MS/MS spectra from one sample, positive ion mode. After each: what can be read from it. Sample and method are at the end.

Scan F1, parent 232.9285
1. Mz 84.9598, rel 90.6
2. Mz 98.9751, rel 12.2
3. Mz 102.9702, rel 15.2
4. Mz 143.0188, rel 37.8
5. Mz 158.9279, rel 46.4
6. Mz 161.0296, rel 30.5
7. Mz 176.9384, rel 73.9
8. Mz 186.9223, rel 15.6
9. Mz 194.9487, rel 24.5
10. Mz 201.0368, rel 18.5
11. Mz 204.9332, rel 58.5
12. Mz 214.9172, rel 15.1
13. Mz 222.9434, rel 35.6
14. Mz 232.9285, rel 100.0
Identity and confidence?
Likely inorganic or metal-containing ion. Elutes at 16 s.

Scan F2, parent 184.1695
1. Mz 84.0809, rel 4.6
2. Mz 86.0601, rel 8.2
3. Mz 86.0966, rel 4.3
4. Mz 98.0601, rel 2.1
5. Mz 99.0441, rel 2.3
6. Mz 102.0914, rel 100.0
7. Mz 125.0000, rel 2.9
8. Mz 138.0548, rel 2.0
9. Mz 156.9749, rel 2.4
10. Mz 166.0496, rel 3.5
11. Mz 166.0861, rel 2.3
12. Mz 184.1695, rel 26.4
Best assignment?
Likely formula C11H21NO ([M+H]+, ion C11H22NO+). Elutes at 26 s.

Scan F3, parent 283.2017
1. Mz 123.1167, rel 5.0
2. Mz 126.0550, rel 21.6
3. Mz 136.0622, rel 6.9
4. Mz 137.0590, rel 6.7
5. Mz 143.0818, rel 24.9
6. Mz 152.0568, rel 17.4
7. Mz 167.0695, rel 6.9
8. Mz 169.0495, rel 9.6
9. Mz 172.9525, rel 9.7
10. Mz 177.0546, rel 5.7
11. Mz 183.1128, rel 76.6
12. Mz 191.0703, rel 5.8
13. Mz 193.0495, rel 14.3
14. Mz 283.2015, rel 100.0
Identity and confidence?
Small ions: 143.0818 C6H11N2O2+, 126.0550 C6H8NO2+, 123.1167 C9H15+. Tentative formulas, best first: C15H27N2O3+ 0.25. Elutes at 29 s.

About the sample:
Organism: Homo sapiens
Acquired on: Q Exactive
Preparation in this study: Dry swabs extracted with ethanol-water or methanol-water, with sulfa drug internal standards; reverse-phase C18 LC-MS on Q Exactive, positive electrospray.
Run details: clinical group: Staphylococcus aureus device infection; time: day 14; treatment: bacteriophage therapy with antibiotics; method: C18 reverse phase, positive ESI, Q Exactive; material: nasal cavity swab; extract: ethanol-water (1:1)
Title: Bacteriophage
